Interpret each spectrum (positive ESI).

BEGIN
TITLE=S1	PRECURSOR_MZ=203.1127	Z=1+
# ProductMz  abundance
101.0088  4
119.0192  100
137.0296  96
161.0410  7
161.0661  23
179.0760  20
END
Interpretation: Likely magnesium adduct ion: MgC8H19O4+. (p = 0.80). Retention time: 0.9 min.

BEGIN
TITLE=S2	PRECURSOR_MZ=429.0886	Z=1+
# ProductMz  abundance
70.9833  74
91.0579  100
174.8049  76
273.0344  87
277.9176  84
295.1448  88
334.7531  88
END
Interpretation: Likely siloxane background ion. A better scan would help confirm this. (p = 0.93). Retention time: 0.9 min.

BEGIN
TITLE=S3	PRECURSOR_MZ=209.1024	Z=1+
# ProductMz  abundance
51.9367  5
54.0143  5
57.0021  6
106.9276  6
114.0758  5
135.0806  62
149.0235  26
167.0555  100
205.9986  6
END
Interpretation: Precursor loses C3H6 to 167.0555. Formula: undetermined. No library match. The spectrum may be mixed. Retention time: 0.9 min.

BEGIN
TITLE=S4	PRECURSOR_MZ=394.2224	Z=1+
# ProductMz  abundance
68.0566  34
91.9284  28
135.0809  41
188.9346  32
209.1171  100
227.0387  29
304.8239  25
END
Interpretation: [M+NH4]+ of C21H28O6, probably Bisphenol A bis(2,3-dihydroxypropyl) ether, CC(C)(c1ccc(OCC(O)CO)cc1)c1ccc(OCC(O)CO)cc1. Some main peaks are unassigned, so the spectrum may be mixed. Retention time: 0.9 min.

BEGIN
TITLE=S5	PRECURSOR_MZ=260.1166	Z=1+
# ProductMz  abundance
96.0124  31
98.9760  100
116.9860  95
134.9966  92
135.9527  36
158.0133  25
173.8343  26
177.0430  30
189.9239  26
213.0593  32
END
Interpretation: Likely calcium adduct ion: CaC10H22NO4+. (p = 0.52). Retention time: 0.8 min.

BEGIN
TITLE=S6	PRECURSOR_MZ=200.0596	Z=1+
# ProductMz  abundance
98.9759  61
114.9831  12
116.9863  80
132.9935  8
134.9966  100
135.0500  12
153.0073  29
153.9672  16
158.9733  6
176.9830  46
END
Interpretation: Likely calcium adduct ion: CaC8H13N2Na+. (p = 0.68). Retention time: 1.0 min.

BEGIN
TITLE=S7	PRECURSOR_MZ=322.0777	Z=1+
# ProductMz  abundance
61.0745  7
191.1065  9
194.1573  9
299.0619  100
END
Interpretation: Likely siloxane background ion. A better scan would help confirm this. (p = 0.93). Retention time: 0.9 min.

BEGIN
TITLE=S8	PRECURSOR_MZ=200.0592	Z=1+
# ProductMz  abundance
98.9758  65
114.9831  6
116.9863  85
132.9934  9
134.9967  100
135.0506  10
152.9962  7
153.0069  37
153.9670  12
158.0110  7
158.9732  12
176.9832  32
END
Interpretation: Likely calcium adduct ion: CaC8H13N2Na+. (p = 0.68). Retention time: 0.8 min.

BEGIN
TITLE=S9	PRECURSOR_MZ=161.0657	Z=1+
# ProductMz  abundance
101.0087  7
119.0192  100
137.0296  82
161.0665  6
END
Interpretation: Likely magnesium adduct ion: MgC5H13O4+. (p = 0.81). Retention time: 0.9 min.

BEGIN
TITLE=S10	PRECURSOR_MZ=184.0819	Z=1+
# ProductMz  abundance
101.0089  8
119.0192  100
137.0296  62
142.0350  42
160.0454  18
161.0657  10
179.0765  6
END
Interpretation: Likely magnesium adduct ion: MgC7H14NO3+. (p = 0.67). Retention time: 0.9 min.

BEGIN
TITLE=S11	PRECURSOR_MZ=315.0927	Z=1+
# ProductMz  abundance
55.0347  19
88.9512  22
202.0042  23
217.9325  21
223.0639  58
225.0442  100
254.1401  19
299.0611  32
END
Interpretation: Likely siloxane background ion. (p = 0.95). Retention time: 0.9 min.

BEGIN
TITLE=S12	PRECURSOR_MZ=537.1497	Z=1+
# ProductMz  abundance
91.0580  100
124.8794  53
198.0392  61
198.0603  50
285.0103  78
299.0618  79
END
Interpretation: Likely siloxane background ion. A better scan would help confirm this. (p = 0.93). Retention time: 1.0 min.

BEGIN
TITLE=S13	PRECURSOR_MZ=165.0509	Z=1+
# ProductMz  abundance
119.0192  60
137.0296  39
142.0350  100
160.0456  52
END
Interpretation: Likely magnesium adduct ion: MgC6H9N2O2+. (p = 0.76). Retention time: 0.9 min.

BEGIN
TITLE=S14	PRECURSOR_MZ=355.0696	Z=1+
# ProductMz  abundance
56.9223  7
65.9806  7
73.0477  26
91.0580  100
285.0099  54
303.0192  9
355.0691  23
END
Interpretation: Likely siloxane background ion. (p = 0.95). Retention time: 0.9 min.

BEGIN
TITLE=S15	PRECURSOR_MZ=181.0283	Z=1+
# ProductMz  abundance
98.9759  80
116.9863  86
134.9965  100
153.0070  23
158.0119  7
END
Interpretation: Likely calcium adduct ion: CaC6H9N2O2+. (p = 0.89). Retention time: 0.8 min.

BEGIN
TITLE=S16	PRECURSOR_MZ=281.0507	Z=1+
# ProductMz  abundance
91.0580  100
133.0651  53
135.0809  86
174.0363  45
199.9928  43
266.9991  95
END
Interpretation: Likely siloxane background ion. A better scan would help confirm this. (p = 0.93). Retention time: 0.9 min.

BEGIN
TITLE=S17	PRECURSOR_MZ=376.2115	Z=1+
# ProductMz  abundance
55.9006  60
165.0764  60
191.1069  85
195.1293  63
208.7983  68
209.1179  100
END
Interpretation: [M+NH4]+ of C21H26O5, probably Bisphenol A (2,3-dihydroxypropyl) glycidyl ether, CC(C)(c1ccc(OCC(O)CO)cc1)c1ccc(OCC2CO2)cc1. (p = 0.76). Retention time: 0.9 min.
Chance of each structure for C21H26O5 [M+NH4]+: Bisphenol A (2,3-dihydroxypropyl) glycidyl ether, CC(C)(c1ccc(OCC(O)CO)cc1)c1ccc(OCC2CO2)cc1: 0.76; none of these: 0.24
Fragment ions: 209.1179: C12H17O3+ (*C(C)(C)c1ccc(OCC(O)CO)cc1); 191.1069: C12H15O2+ (*C(C)(C)c1ccc(OCC2CO2)cc1); 165.0764: C6H13O5+

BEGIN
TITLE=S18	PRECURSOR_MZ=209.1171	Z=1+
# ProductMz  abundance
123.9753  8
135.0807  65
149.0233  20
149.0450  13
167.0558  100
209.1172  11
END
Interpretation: Ion formula C12H17O3+; adduct and structure open. Possibly formed in the source. Some main peaks are unassigned, so the spectrum may be mixed. The spectrum may be mixed. Retention time: 0.9 min.

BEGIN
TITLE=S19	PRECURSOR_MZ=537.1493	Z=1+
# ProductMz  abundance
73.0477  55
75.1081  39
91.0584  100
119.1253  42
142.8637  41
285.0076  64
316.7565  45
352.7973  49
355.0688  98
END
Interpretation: Likely siloxane background ion. A better scan would help confirm this. (p = 0.93). Retention time: 0.8 min.

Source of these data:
Species: Homo sapiens
MS platform: Thermo Scientific Q Exactive Orbitrap
Study design: Phase I dose-escalation trial of intracerebroventricular transplantation of allogeneic neural stem cells in patients with secondary progressive multiple sclerosis. CSF was profiled by metabolomics and lipidomics at run-in and at follow-up times after transplantation to see time and dose responses.
Clinical group: secondary progressive multiple sclerosis
Time: run-in start (before transplantation)
Method: lipidomics positive mode
Treatment: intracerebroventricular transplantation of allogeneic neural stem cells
Material: cerebrospinal fluid
Data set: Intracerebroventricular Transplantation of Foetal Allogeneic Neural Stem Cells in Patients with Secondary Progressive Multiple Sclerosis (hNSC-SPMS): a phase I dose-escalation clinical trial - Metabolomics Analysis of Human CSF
